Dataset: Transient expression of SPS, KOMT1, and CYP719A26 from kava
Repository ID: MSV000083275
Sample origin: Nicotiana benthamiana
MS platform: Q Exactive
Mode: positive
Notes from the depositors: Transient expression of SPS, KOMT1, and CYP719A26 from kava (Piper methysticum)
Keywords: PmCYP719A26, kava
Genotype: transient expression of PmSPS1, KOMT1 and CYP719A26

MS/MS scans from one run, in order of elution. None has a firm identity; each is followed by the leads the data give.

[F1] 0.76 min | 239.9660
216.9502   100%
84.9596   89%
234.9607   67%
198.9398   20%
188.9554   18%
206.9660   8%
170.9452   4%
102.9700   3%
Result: Reads as inorganic or metal-containing ion.

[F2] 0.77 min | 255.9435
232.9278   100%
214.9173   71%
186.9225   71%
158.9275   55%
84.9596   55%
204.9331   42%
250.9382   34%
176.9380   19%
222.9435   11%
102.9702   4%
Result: Reads as inorganic or metal-containing ion.

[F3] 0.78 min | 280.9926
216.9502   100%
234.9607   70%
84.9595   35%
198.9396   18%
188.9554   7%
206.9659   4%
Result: Reads as inorganic or metal-containing ion.

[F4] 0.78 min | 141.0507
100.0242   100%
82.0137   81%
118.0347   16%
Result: Likely magnesium adduct ion: MgC4H9N2O2+.

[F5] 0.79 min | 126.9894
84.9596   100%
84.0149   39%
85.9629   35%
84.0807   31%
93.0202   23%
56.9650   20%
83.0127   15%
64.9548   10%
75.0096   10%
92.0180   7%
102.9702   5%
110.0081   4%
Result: No confident match or formula.

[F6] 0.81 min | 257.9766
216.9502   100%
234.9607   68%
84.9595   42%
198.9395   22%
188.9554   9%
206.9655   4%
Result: Reads as inorganic or metal-containing ion.

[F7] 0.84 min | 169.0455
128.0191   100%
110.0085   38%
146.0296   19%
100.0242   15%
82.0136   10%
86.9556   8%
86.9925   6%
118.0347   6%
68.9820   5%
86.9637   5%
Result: Likely magnesium adduct ion: MgC5H9N2O3+.

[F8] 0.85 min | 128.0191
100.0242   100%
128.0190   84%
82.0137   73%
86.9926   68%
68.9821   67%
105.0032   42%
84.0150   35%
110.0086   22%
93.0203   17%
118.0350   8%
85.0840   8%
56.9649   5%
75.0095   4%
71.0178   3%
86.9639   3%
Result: Likely magnesium adduct ion: MgC3H6NO3+.

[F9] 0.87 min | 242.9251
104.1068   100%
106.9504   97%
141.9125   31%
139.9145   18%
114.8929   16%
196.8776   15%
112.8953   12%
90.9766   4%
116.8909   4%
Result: Reads as inorganic or metal-containing ion.

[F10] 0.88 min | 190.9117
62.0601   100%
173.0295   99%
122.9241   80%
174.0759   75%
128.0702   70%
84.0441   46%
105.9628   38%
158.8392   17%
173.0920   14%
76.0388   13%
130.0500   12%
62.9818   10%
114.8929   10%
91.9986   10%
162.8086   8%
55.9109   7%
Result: Likely salt cluster ion: C2H2O4NaK2+. This scan alone may not settle the call.

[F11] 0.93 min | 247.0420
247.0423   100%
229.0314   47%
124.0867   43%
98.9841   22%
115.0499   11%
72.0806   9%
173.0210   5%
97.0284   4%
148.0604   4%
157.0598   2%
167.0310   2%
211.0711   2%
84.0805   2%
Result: Precursor loses H2O to 229.0314. Fragments with one fitting formula: 115.0499 C4H7N2O2+, 97.0284 C5H5O2+.

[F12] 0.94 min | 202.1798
202.1797   100% <C11H24NO2+ precursor>
102.0912   39% <C5H12NO+>
62.0601   13% <C2H8NO+>
123.1166   2% <C9H15+ (C2H9NO2 lost)>
85.0646   2% <C5H9O+>
146.1174   2% <C7H16NO2+ (C4H8 lost)>
101.9498   1%
Result: Likely 4-Hydroxy-1-(2-hydroxyethyl)-2,2,6,6-tetramethylpiperidine, CC1(C)CC(O)CC(C)(C)N1CCO (C11H23NO2, [M+H]+). Likely class: Piperidines.
Chance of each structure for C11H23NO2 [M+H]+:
- 4-Hydroxy-1-(2-hydroxyethyl)-2,2,6,6-tetramethylpiperidine, CC1(C)CC(O)CC(C)(C)N1CCO (0.78)
- 1-(2-hydroxyethyl)-2,2,5,6-tetramethylpiperidin-4-ol, CC1C(O)CC(C)(C)N(CCO)C1C (0.04)
- 1-(2-hydroxyethyl)-2,2,5,5-tetramethylpiperidin-4-ol, CC1(C)CN(CCO)C(C)(C)CC1O (0.04)
- something else (0.14)

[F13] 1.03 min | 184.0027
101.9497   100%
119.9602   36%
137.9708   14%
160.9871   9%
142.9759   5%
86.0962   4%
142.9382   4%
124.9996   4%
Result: Reads as inorganic or metal-containing ion.

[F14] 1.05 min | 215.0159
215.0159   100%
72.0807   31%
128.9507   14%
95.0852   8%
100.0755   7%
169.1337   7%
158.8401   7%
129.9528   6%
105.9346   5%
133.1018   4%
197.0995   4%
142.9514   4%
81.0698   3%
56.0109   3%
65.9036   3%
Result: Tentative composition C6H8NaO7+. This ion alone may not settle the call.

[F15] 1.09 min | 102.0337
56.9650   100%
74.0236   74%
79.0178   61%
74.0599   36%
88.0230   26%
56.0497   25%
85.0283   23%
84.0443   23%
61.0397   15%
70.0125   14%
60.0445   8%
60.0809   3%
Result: Not annotated.
